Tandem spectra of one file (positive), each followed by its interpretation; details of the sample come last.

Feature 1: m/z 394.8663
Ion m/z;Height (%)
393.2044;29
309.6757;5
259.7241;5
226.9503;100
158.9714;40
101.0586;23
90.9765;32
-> Likely inorganic or metal-containing ion. Elutes at 9.6 min.

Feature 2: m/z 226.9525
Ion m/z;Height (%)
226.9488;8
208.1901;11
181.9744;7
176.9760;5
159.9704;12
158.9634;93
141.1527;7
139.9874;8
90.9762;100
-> Reads as salt cluster ion (C3HO4F3Na3+). Elutes at 9.1 min.

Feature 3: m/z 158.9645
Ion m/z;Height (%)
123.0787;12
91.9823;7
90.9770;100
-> Reads as salt cluster ion (C2H2O4Na3+). A better scan would help confirm this. Elutes at 9.1 min.

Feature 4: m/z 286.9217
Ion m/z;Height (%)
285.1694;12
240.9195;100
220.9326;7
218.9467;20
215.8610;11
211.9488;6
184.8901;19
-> Likely inorganic or metal-containing ion. A better scan would help confirm this. Elutes at 9.1 min.

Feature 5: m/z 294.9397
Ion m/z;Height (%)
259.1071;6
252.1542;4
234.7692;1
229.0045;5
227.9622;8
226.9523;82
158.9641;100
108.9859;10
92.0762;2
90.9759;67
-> Reads as salt cluster ion (C4O4F6Na3+). Elutes at 9.8 min.

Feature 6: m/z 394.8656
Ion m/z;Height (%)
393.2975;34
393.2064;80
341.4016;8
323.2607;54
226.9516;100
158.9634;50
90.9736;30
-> Likely inorganic or metal-containing ion. Elutes at 9.3 min.

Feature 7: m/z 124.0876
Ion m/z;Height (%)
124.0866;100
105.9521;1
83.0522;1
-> Ion formula probably C6H10N3+. A better scan would help confirm this. Elutes at 9.8 min.

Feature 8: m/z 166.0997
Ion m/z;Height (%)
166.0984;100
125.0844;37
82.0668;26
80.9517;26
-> Ion formula probably C8H12N3O+. A better scan would help confirm this. Elutes at 9.0 min.
Assigned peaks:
m/z 82.0668 C5H8N+
m/z 166.0984 precursor
Ranked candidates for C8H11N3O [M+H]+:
N-(4,6-dimethylpyrimidin-2-yl)acetamide, CC(=O)Nc1nc(C)cc(C)n1 25%
N-(2,4-diaminophenyl)acetamide, CC(=O)Nc1ccc(N)cc1N 4%
something else 71%

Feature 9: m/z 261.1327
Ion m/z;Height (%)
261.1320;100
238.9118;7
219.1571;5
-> Ion formula probably C10H22NaO6+. This ion alone may not settle the call. Elutes at 9.1 min.

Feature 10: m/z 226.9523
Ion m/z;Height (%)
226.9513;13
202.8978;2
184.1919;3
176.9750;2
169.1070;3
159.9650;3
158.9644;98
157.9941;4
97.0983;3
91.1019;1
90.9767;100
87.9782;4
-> Reads as salt cluster ion (C3HO4F3Na3+). A better scan would help confirm this. Elutes at 9.7 min.

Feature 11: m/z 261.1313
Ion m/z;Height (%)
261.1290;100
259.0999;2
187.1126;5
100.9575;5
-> Ion formula probably C10H22NaO6+. This ion alone may not settle the call. Elutes at 9.1 min.

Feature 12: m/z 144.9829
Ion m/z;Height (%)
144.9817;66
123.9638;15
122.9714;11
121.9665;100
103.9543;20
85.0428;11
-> Ion formula probably C5H2N2NaS+. A better scan would help confirm this. Much of the strong signal is not assigned to this ion. Elutes at 9.6 min.

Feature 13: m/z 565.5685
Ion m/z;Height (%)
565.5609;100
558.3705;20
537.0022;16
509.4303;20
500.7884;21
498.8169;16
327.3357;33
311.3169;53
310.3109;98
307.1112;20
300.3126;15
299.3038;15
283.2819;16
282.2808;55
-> [M+H]+ of C36H72N2O2; probably N-[2-(hexadecanoylamino)ethyl]octadecanamide, CCCCCCCCCCCCCCCCCC(=O)NCCNC(=O)CCCCCCCCCCCCCCC or a near isomer. Class: Fatty Acyls. A better scan would help confirm this. Elutes at 8.6 min.
Assigned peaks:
m/z 282.2808 C18H36NO+
m/z 299.3038 C18H39N2O+
m/z 310.3109 C20H40NO+
m/z 327.3357 C20H43N2O+
m/z 565.5609 precursor
Ranked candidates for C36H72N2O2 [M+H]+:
N-[2-(hexadecanoylamino)ethyl]octadecanamide, CCCCCCCCCCCCCCCCCC(=O)NCCNC(=O)CCCCCCCCCCCCCCC 74%
something else 26%

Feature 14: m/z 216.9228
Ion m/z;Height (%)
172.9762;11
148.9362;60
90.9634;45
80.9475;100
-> Reads as salt cluster ion (C2H2O4ClNa4+). A better scan would help confirm this. Elutes at 9.4 min.

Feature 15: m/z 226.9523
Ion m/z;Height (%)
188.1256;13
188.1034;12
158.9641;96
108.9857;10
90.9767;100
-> Reads as salt cluster ion (C3HO4F3Na3+). A better scan would help confirm this. Elutes at 9.2 min.

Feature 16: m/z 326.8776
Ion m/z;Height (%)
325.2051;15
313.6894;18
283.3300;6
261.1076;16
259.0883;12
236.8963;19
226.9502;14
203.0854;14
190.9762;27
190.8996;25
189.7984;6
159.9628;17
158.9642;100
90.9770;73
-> Likely inorganic or metal-containing ion. A better scan would help confirm this. Elutes at 9.4 min.

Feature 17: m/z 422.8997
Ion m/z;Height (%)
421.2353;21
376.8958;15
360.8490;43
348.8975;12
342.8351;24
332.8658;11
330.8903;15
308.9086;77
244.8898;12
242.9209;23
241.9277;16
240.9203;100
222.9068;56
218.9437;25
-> Precursor loses CH2O2 to 376.8958, C2H2O3 to 348.8975. Elutes at 9.9 min.

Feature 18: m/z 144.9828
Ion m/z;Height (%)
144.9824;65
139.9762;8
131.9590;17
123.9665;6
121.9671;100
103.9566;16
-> Ion formula probably C5H2N2NaS+. A better scan would help confirm this. Much of the strong signal is not assigned to this ion. Elutes at 9.6 min.

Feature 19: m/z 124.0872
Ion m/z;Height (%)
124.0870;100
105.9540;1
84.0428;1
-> Ion formula probably C6H10N3+. May be an in-source fragment. Elutes at 9.3 min.

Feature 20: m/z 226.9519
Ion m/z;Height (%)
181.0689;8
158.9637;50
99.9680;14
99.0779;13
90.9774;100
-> Reads as salt cluster ion (C3HO4F3Na3+). A better scan would help confirm this. Elutes at 9.2 min.

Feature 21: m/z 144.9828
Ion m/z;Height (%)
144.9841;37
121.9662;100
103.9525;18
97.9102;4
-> Ion formula probably C5H2N2NaS+. A better scan would help confirm this. Much of the strong signal is not assigned to this ion. Elutes at 9.0 min.

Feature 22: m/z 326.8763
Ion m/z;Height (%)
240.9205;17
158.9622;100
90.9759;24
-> Likely inorganic or metal-containing ion. A better scan would help confirm this. Elutes at 9.4 min.

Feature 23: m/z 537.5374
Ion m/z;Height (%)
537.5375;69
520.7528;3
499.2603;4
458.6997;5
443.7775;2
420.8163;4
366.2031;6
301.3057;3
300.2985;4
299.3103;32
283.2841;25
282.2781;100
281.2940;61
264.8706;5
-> [M+H]+ of C34H68N2O2; a weak lead is N-[2-(hexadecanoylamino)ethyl]hexadecanamide, CCCCCCCCCCCCCCCC(=O)NCCNC(=O)CCCCCCCCCCCCCCC or something close to it. Class: Fatty Acyls. A better scan would help confirm this. Elutes at 8.9 min.
Assigned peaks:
m/z 281.2940 C18H37N2+
m/z 282.2781 C18H36NO+
m/z 537.5375 precursor
Ranked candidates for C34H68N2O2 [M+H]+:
N-[2-(hexadecanoylamino)ethyl]hexadecanamide, CCCCCCCCCCCCCCCC(=O)NCCNC(=O)CCCCCCCCCCCCCCC 53%
something else 47%

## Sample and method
Sample origin: Homo sapiens
Mass spectrometer: maXis
Clinical group: healthy
Method: C18 reverse phase, ESI positive, maXis
Extract: ethanol-water 1:1
Material: facial skin swab
Study: Shiseido skin samples
MassIVE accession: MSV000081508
